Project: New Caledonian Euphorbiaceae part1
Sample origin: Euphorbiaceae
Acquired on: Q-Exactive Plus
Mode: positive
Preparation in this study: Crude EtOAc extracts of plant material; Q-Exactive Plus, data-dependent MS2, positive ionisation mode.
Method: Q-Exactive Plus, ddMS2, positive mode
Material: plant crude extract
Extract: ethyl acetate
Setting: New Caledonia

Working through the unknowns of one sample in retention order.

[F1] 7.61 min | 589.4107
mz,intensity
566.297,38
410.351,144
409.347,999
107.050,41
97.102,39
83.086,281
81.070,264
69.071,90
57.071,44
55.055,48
Low-mass fragments fit 83.086 C6H11+, 81.070 C6H9+, 69.071 C5H9+.

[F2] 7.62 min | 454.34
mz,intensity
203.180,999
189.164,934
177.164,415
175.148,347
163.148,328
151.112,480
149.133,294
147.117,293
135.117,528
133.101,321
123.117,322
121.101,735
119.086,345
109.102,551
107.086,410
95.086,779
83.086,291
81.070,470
Best ion formula, uncertain: C30H45O3+. What was isolated is the M+1 isotope of that ion.

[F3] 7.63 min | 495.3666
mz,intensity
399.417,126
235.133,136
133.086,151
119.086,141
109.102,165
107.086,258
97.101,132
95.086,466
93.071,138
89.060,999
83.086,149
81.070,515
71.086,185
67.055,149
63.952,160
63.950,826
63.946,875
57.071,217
Low-mass fragments fit 133.086 C6H13O3+, 119.086 C9H11+, 109.102 C8H13+, 107.086 C8H11+, 97.101 C7H13+, 95.086 C7H11+, 93.071 C7H9+, 89.060 C4H9O2+, 83.086 C6H11+, 81.070 C6H9+, 71.086 C5H11+, 67.055 C5H7+, 57.071 C4H9+.

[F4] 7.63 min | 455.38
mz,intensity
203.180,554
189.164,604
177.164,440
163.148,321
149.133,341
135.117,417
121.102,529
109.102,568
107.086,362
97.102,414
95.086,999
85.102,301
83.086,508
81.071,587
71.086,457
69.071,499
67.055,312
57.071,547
Low-mass fragments fit 163.148 C12H19+, 149.133 C11H17+, 109.102 C8H13+, 107.086 C8H11+, 97.102 C7H13+, 95.086 C7H11+, 85.102 C6H13+, 83.086 C6H11+, 81.071 C6H9+, 71.086 C5H11+, 69.071 C5H9+, 67.055 C5H7+.

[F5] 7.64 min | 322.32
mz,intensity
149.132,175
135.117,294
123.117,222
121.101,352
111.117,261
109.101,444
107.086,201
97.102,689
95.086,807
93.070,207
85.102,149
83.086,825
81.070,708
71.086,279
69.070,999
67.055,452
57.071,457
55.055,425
Best ion formula, uncertain: C22H41O+. What was isolated is the M+1 isotope of that ion.

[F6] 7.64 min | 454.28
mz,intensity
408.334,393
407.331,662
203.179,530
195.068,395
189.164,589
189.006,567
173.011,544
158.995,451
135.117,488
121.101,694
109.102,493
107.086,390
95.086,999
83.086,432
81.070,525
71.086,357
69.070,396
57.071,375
Low-mass fragments fit 109.102 C8H13+, 107.086 C8H11+, 95.086 C7H11+, 83.086 C6H11+, 81.070 C6H9+, 71.086 C5H11+, 69.070 C5H9+, 57.071 C4H9+.

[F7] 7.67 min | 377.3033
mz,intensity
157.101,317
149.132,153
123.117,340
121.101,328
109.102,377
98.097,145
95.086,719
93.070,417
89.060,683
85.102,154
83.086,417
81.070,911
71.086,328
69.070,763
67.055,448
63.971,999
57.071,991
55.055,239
Low-mass fragments fit 157.101 C12H13+, 149.132 C11H17+, 123.117 C9H15+, 109.102 C8H13+, 98.097 C6H12N+, 95.086 C7H11+, 93.070 C7H9+, 89.060 C4H9O2+, 85.102 C6H13+, 83.086 C6H11+, 81.070 C6H9+, 71.086 C5H11+, 69.070 C5H9+, 67.055 C5H7+, 57.071 C4H9+, 55.055 C4H7+.

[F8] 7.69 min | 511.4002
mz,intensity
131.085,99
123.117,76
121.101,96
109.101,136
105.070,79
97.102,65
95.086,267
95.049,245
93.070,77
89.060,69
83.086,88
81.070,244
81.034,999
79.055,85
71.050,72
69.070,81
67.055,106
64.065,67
Low-mass fragments fit 131.085 C10H11+, 123.117 C9H15+, 109.101 C8H13+, 105.070 C8H9+, 97.102 C7H13+, 95.086 C7H11+, 95.049 C6H7O+, 93.070 C7H9+, 89.060 C4H9O2+, 83.086 C6H11+, 81.070 C6H9+, 81.034 C5H5O+, 79.055 C6H7+, 71.050 C4H7O+, 69.070 C5H9+, 67.055 C5H7+.

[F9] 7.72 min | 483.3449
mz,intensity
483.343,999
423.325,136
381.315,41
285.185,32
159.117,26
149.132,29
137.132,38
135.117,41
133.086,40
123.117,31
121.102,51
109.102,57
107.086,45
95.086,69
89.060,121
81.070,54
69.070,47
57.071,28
Low-mass fragments fit 159.117 C12H15+, 137.132 C10H17+, 123.117 C9H15+, 109.102 C8H13+, 107.086 C8H11+, 95.086 C7H11+, 89.060 C4H9O2+, 81.070 C6H9+, 69.070 C5H9+, 57.071 C4H9+.

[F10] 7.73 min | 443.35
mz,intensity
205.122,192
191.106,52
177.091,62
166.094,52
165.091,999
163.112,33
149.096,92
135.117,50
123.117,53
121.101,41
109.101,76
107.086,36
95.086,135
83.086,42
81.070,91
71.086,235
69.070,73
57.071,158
Low-mass fragments fit 123.117 C9H15+, 109.101 C8H13+, 95.086 C7H11+, 81.070 C6H9+, 71.086 C5H11+, 69.070 C5H9+, 57.071 C4H9+.

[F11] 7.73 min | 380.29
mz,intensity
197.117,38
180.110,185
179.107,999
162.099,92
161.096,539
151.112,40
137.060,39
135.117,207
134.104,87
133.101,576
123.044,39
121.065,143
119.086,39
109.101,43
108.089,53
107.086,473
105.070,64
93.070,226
Low-mass fragments fit 133.101 C10H13+, 121.065 C8H9O+, 107.086 C8H11+, 105.070 C8H9+, 93.070 C7H9+.

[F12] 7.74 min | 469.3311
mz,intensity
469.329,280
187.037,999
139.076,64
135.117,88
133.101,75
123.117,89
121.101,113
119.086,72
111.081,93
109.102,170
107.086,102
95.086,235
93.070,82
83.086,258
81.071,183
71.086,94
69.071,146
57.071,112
Low-mass fragments fit 133.101 C10H13+, 123.117 C9H15+, 119.086 C9H11+, 111.081 C7H11O+, 109.102 C8H13+, 107.086 C8H11+, 95.086 C7H11+, 93.070 C7H9+, 83.086 C6H11+, 81.071 C6H9+, 71.086 C5H11+, 69.071 C5H9+.

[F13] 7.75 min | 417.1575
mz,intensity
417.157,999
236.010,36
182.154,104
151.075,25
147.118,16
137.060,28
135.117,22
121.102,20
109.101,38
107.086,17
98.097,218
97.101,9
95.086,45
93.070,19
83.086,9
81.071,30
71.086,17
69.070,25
Low-mass fragments fit 147.118 C11H15+, 109.101 C8H13+, 107.086 C8H11+, 98.097 C6H12N+, 95.086 C7H11+, 93.070 C7H9+, 81.071 C6H9+, 71.086 C5H11+, 69.070 C5H9+.

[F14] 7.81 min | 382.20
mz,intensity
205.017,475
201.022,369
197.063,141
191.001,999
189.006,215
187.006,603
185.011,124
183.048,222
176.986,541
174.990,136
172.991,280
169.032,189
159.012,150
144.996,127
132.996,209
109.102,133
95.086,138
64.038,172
Low-mass fragments fit 109.102 C8H13+, 95.086 C7H11+.

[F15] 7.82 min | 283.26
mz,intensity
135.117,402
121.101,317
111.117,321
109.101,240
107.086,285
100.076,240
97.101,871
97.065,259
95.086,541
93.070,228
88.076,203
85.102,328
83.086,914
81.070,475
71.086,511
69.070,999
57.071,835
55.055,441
Low-mass fragments fit 83.086 C6H11+, 81.070 C6H9+, 71.086 C5H11+, 69.070 C5H9+, 57.071 C4H9+, 55.055 C4H7+.

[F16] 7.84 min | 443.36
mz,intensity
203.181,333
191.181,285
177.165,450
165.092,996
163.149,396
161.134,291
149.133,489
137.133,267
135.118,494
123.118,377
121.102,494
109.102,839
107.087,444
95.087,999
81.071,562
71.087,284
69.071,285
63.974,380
Low-mass fragments fit 149.133 C11H17+.

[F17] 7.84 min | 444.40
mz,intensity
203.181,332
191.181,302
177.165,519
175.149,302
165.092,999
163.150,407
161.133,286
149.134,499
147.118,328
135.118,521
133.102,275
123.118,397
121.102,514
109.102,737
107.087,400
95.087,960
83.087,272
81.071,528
Low-mass fragments fit 161.133 C12H17+, 133.102 C10H13+.

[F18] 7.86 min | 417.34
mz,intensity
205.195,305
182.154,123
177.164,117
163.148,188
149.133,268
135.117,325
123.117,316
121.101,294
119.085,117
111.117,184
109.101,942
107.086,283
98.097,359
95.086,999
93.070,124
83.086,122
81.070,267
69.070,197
Low-mass fragments fit 163.148 C12H19+, 149.133 C11H17+, 123.117 C9H15+, 119.085 C9H11+, 111.117 C8H15+, 109.101 C8H13+, 107.086 C8H11+, 98.097 C6H12N+, 95.086 C7H11+, 93.070 C7H9+, 83.086 C6H11+, 81.070 C6H9+, 69.070 C5H9+.

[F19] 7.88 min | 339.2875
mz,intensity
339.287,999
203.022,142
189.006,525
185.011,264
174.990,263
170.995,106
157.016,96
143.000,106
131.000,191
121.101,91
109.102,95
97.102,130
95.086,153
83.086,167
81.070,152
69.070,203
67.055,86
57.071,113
Low-mass fragments fit 109.102 C8H13+, 97.102 C7H13+, 95.086 C7H11+, 83.086 C6H11+, 81.070 C6H9+, 69.070 C5H9+, 67.055 C5H7+, 57.071 C4H9+.

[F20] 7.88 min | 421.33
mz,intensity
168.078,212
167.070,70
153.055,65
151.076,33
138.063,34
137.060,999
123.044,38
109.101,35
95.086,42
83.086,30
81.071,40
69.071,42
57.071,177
Low-mass fragments fit 153.055 C8H9O3+, 57.071 C4H9+.

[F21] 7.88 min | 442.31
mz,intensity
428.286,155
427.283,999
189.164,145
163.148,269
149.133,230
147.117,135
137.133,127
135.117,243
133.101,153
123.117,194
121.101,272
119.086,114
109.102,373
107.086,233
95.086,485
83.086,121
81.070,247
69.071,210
Low-mass fragments fit 163.148 C12H19+, 149.133 C11H17+, 147.117 C11H15+, 137.133 C10H17+, 133.101 C10H13+, 123.117 C9H15+, 119.086 C9H11+, 109.102 C8H13+, 107.086 C8H11+, 95.086 C7H11+, 83.086 C6H11+, 81.070 C6H9+, 69.071 C5H9+.

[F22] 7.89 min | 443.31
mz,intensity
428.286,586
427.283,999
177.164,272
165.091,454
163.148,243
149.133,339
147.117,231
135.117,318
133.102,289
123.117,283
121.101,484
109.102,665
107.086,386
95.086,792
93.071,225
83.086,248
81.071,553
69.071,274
Low-mass fragments fit 163.148 C12H19+, 149.133 C11H17+, 147.117 C11H15+, 133.102 C10H13+, 123.117 C9H15+, 109.102 C8H13+, 107.086 C8H11+, 95.086 C7H11+, 93.071 C7H9+, 83.086 C6H11+, 81.071 C6H9+, 69.071 C5H9+.

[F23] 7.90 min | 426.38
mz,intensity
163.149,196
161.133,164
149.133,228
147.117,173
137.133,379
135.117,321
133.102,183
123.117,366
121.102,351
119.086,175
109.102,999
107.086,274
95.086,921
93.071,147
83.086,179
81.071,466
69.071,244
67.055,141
Low-mass fragments fit 163.149 C12H19+, 161.133 C12H17+, 149.133 C11H17+, 147.117 C11H15+, 137.133 C10H17+, 133.102 C10H13+, 123.117 C9H15+, 119.086 C9H11+, 109.102 C8H13+, 107.086 C8H11+, 95.086 C7H11+, 93.071 C7H9+, 83.086 C6H11+, 81.071 C6H9+.

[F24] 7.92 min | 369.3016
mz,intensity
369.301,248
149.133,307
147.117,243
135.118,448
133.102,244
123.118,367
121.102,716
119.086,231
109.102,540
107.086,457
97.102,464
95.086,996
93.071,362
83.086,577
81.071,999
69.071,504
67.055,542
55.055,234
Low-mass fragments fit 149.133 C11H17+, 147.117 C11H15+, 133.102 C10H13+, 123.118 C9H15+, 119.086 C9H11+, 109.102 C8H13+, 107.086 C8H11+, 97.102 C7H13+, 95.086 C7H11+, 93.071 C7H9+.

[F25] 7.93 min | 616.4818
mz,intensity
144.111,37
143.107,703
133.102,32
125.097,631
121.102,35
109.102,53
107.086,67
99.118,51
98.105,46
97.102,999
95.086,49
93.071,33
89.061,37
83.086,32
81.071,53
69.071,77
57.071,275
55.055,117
Low-mass fragments fit 143.107 C8H15O2+, 125.097 C8H13O+, 109.102 C8H13+, 107.086 C8H11+, 99.118 C7H15+, 97.102 C7H13+.
